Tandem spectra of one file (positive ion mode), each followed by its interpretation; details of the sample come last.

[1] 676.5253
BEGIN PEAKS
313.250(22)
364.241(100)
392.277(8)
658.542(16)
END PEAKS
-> Ion formula probably C37H75NO7P+. A better scan would help confirm this. Retention 58.0 min.

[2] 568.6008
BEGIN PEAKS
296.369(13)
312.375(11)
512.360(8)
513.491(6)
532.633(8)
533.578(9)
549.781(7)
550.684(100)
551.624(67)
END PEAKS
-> Ion formula C37H78NO2+; adduct and structure open. A better scan would help confirm this. Retention 57.9 min.

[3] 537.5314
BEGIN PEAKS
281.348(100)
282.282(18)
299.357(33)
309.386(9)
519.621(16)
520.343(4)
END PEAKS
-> Ion formula C34H69N2O2+; adduct and structure open. A better scan would help confirm this. Much of the strong signal is not assigned to this ion. Retention 58.0 min.

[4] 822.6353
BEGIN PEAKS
184.036(100) <C4H11NO5P+>
185.024(4)
639.584(10)
681.669(32)
763.530(52)
END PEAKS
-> C48H89NO7P+; most likely C48H88NO7P as [M+H]+. No structure assigned. A better scan would help confirm this. Retention 57.8 min.

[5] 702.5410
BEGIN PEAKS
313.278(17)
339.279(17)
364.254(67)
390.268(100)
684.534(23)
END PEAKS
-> Ion formula probably C39H77NO7P+. A better scan would help confirm this. Retention 57.8 min.

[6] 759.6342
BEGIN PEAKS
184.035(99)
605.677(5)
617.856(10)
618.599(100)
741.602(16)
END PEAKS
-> Ion formula probably C43H88N2O6P+. A better scan would help confirm this. Retention 58.1 min.

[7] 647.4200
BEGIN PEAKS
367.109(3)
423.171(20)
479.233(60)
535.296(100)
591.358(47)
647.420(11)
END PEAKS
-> Neutral losses: C4H8 to 591.358. Ranked ion formulas (unconfirmed): C30H63O14+, score 0.42. Retention 58.1 min.

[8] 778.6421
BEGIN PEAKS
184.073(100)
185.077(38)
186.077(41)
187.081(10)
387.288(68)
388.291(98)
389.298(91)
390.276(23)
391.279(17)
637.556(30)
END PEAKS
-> Not annotated. Retention 57.7 min.

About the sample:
Species: Homo sapiens
MS platform: LTQ Orbitrap Velos
Run details: material: primary human microvascular endothelial cells; time: 12 h; method: lipidomics, positive mode, HSS T3 column, LTQ Orbitrap Velos; treatment: mock infection; extract: MPLEx chloroform phase (lipids)
Data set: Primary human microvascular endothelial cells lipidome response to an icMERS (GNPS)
Tags: omics, lipidomics, MERS-CoV
